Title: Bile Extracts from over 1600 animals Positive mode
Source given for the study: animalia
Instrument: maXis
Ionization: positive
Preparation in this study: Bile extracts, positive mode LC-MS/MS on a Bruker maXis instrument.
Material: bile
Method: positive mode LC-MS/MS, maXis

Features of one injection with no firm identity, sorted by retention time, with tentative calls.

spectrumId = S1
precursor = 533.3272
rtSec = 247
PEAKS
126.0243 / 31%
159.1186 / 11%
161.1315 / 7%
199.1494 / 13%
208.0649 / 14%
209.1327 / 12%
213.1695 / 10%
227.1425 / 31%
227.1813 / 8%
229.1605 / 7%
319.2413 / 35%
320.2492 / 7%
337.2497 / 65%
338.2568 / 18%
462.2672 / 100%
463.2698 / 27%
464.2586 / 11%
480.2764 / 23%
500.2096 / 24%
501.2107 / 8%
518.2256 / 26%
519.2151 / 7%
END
Tentatively CC(CC(O)C(=O)NCCS(=O)(=O)O)C1CCC2C3C(O)CC4CC(O)CCC4(C)C3CCC12C or a related isomer (C26H45NO7S, [M+NH4]+). This scan alone may not settle the call. (p = 0.65).
Possible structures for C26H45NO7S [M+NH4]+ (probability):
25% CC(CC(O)C(=O)NCCS(=O)(=O)O)C1CCC2C3C(O)CC4CC(O)CCC4(C)C3CCC12C
75% other
Assigned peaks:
126.0243: C5H6N2S+•
199.1494: C15H19+
208.0649: C7H14NO4S+
227.1425: C16H19O+
227.1813: C17H23+
229.1605: C16H21O+
337.2497: C19H33N2O3+
462.2672: C26H40NO4S+
480.2764: C26H42NO5S+

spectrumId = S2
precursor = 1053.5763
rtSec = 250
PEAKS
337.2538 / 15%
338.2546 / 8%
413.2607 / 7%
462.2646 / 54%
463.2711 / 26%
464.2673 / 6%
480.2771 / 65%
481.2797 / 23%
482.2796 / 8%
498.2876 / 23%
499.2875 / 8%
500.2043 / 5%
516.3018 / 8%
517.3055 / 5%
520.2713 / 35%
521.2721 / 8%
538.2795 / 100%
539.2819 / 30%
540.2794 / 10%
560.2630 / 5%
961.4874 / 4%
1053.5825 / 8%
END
The ion is C52H90N2NaO14S2+. Likely class: Steroids and steroid derivatives. (p = 1.00)

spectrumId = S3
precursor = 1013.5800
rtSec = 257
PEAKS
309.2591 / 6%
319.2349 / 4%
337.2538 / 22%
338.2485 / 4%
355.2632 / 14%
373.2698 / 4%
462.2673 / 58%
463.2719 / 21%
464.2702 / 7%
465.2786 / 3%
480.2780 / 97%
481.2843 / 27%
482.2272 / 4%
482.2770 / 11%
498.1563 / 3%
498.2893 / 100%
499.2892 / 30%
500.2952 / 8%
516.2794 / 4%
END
Ion formula probably C52H89N2O13S2+. This ion alone may not settle the call. (p = 0.81).
Assigned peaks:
309.2591: C23H33+
355.2632: C24H35O2+
464.2702: C22H42NO7S+

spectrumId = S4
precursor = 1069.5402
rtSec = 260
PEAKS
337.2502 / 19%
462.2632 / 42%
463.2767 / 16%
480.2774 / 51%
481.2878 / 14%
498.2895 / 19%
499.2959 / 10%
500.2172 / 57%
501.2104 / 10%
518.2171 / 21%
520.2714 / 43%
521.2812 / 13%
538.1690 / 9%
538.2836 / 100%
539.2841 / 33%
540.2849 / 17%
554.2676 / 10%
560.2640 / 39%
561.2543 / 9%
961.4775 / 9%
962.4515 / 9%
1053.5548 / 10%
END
The ion is C52H90KN2O14S2+. This ion alone may not settle the call.

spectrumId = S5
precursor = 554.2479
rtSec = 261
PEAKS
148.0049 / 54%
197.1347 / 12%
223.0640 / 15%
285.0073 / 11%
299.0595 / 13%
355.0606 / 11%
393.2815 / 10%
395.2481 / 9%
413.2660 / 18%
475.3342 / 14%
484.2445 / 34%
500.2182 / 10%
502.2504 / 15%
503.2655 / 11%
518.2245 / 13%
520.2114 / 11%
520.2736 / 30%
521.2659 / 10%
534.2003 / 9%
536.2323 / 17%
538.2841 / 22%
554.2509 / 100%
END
Ion formula probably C29H36N3O8+. This scan alone may not settle the call.

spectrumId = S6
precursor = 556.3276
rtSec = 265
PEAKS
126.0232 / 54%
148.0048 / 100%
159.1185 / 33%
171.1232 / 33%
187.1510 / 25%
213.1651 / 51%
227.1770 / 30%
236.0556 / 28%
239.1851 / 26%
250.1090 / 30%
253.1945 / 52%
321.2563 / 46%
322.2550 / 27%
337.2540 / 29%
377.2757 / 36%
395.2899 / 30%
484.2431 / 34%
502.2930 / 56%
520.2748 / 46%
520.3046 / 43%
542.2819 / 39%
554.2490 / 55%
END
The ion is C29H50NO7S+. Likely class: Steroids and steroid derivatives. (p = 0.92).
Assigned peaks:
126.0232: C2H8NO3S+
159.1185: C12H15+
187.1510: C11H23S+
213.1651: C16H21+
236.0556: C11H10NO5+
239.1851: C15H27S+
250.1090: C13H16NO4+
253.1945: C19H25+
322.2550: C20H36NS+

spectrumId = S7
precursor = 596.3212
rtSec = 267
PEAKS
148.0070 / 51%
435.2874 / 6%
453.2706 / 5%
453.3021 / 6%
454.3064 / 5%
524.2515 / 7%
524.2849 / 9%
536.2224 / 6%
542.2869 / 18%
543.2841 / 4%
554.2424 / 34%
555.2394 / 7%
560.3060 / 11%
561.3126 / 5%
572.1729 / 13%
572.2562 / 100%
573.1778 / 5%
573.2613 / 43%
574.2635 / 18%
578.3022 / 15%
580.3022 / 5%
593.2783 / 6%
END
Ion formula probably C29H51NNaO8S+. Much of the strong signal is not assigned to this ion.

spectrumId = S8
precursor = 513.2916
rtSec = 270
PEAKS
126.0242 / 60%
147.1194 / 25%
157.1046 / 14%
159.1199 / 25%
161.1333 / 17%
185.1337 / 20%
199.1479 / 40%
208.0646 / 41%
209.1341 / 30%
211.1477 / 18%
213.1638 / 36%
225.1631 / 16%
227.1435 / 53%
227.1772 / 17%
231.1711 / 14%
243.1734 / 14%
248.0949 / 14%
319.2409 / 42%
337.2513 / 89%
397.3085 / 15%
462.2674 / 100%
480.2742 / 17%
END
By mass alone: 161.1333 C12H17+. No formula scored well. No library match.

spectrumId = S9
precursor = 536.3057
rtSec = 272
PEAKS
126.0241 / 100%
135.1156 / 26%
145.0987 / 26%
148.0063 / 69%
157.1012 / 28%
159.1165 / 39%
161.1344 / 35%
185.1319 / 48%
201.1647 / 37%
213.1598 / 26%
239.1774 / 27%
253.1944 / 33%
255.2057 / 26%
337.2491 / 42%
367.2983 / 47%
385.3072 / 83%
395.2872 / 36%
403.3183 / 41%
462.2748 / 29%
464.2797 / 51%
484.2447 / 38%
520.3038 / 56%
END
Ion formula probably C29H46NO6S+. This scan alone may not settle the call. (p = 0.76).
Assigned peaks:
148.0063: C4H6NO3S+
157.1012: C12H13+
159.1165: C12H15+
185.1319: C14H17+
201.1647: C15H21+
253.1944: C19H25+
367.2983: C26H39O+
395.2872: C23H41NO2S+•
464.2797: C29H38NO4+

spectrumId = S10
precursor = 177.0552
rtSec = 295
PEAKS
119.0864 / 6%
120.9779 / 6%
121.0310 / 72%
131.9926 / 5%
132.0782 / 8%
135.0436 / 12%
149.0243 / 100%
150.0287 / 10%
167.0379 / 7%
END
Tentatively Monoethyl phthalate, CCOC(=O)c1ccccc1C(=O)O (C10H10O4, [M+H-H2O]+). This scan alone may not settle the call. (p = 0.50).
Possible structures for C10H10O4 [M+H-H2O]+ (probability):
50% Monoethyl phthalate, CCOC(=O)c1ccccc1C(=O)O
50% other
Assigned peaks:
135.0436: C8H7O2+
149.0243: C8H5O3+

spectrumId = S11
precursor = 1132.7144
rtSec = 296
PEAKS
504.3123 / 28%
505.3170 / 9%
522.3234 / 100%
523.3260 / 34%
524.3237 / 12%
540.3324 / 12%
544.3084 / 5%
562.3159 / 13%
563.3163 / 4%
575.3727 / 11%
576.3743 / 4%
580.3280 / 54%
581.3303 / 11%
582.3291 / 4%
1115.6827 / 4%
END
The ion is C58H106N3O14S2+. This ion alone may not settle the call. Much of the strong signal is not assigned to this ion.

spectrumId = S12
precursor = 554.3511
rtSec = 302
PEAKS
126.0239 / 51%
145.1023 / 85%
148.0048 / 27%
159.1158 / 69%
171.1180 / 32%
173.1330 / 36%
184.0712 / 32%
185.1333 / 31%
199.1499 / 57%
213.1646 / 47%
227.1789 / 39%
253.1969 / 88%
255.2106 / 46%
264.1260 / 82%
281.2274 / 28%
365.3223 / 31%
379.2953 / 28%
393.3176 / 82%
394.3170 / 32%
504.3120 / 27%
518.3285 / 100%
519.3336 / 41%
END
By mass alone: 173.1330 C13H17+, 171.1180 C13H15+, 145.1023 C11H13+. No formula scored well. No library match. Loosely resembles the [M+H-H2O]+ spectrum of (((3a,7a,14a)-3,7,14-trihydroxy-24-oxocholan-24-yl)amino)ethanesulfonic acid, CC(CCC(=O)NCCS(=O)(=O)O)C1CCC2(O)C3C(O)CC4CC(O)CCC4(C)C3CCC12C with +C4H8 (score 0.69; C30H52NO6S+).

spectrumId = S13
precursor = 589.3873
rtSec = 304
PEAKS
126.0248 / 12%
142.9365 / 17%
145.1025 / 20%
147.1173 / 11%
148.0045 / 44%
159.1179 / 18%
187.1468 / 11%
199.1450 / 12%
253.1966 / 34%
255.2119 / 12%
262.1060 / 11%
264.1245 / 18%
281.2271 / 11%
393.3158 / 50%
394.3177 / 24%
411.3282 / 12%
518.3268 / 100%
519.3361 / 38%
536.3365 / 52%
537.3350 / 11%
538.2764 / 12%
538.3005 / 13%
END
Ion formula probably C30H57N2O7S+. Likely class: Steroids and steroid derivatives. (p = 0.61).
Assigned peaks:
126.0248: C5H6N2S+•
145.1025: C11H13+
147.1173: C11H15+
159.1179: C12H15+
199.1450: C10H19N2O2+
253.1966: C19H25+
255.2119: C19H27+
264.1245: C14H18NO4+
281.2271: C21H29+
519.3361: C27H51O7S+
537.3350: C29H49N2O5S+

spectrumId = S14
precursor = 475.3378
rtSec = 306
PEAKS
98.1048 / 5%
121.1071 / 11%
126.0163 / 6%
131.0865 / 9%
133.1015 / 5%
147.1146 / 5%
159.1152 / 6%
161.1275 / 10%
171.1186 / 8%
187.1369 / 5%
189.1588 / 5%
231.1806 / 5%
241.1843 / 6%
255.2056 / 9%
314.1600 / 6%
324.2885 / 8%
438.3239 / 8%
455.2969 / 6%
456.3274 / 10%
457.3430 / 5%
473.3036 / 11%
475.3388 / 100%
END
The ion is C27H48NaO5+. This ion alone may not settle the call.

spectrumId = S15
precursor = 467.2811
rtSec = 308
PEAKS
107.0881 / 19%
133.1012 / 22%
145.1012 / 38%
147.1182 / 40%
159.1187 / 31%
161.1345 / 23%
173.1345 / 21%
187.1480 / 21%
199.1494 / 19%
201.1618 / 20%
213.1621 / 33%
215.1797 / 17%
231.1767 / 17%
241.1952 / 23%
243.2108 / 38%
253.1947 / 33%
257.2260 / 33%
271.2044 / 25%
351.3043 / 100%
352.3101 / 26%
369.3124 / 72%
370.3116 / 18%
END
The ion is C26H43O5S+. This scan alone may not settle the call. (p = 0.95).
Assigned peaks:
133.1012: C10H13+
145.1012: C11H13+
147.1182: C11H15+
187.1480: C14H19+
199.1494: C15H19+
215.1797: C16H23+
241.1952: C18H25+
243.2108: C18H27+
253.1947: C19H25+
257.2260: C19H29+
271.2044: C19H27O+

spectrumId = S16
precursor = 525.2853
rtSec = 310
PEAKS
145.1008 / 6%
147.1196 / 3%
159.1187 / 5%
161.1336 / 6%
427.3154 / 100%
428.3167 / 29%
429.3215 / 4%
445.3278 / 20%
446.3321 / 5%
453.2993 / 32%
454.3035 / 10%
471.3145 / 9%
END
C26H46NaO7S+; most likely C26H46O7S as [M+Na]+. No structure assigned.

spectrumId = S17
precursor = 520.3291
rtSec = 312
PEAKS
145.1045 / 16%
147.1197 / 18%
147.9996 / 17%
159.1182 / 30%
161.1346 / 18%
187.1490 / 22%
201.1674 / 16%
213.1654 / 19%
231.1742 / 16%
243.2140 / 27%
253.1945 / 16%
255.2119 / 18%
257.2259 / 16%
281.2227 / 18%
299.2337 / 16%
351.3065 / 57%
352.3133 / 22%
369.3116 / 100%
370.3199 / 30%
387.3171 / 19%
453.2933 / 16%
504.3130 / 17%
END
Ion formula probably C26H50NO7S+. (p = 0.59).
Possible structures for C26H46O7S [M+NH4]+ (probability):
40% CCC1C(O)C2C3CCC(C(C)CCCOS(=O)(=O)O)C3(C)CC(O)C2C2(C)CCC(O)CC12
60% other
Assigned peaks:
145.1045: C8H17S+
147.1197: C8H19S+
159.1182: C12H15+
187.1490: C14H19+
201.1674: C12H25S+
213.1654: C16H21+
231.1742: C16H23O+
243.2140: C15H31S+
253.1945: C19H25+
255.2119: C19H27+
257.2259: C19H29+
351.3065: C23H43S+
453.2933: C25H43NO4S+•

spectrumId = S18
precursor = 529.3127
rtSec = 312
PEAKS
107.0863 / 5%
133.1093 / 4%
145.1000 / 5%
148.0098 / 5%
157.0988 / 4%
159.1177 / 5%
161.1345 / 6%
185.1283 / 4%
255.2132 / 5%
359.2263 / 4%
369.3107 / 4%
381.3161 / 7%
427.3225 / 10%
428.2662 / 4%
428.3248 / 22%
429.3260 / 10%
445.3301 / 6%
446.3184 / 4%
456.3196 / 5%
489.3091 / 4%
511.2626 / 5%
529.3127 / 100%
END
By mass alone: 159.1177 C12H15+, 107.0863 C8H11+. No formula scored well. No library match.

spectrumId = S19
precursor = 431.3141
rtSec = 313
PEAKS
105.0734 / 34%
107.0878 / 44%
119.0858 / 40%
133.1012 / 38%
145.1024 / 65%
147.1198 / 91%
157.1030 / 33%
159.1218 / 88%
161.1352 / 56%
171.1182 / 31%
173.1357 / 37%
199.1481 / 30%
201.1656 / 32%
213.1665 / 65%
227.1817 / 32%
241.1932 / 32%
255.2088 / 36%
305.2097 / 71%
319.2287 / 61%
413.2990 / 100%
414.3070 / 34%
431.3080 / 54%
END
By mass alone: 171.1182 C13H15+, 145.1024 C11H13+, 133.1012 C10H13+, 119.0858 C9H11+. No formula scored well. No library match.

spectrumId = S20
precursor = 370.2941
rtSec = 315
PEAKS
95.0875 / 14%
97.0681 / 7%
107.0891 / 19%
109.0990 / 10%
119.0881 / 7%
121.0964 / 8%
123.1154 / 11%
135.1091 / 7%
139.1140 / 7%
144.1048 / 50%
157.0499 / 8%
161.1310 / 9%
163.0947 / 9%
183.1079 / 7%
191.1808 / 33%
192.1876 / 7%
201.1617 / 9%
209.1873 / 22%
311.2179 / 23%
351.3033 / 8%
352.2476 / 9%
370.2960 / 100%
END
The ion is C21H40NO4+.

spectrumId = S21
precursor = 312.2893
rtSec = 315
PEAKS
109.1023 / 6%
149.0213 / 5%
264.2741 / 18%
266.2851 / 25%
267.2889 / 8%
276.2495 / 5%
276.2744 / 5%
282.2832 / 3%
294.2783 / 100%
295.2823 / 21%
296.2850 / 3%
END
Ion formula probably C19H38NO2+. This scan alone may not settle the call. (p = 0.83).
Assigned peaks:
109.1023: C8H13+
266.2851: C18H36N+
294.2783: C19H36NO+

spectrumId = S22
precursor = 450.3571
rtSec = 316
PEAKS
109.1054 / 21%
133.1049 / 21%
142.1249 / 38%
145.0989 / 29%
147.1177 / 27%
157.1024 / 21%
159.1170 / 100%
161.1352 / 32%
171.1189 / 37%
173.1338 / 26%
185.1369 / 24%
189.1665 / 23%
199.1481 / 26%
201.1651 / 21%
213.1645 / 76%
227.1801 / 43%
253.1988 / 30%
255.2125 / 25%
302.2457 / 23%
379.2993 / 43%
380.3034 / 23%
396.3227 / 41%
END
The ion is C27H48NO4+. Much of the strong signal is not assigned to this ion.
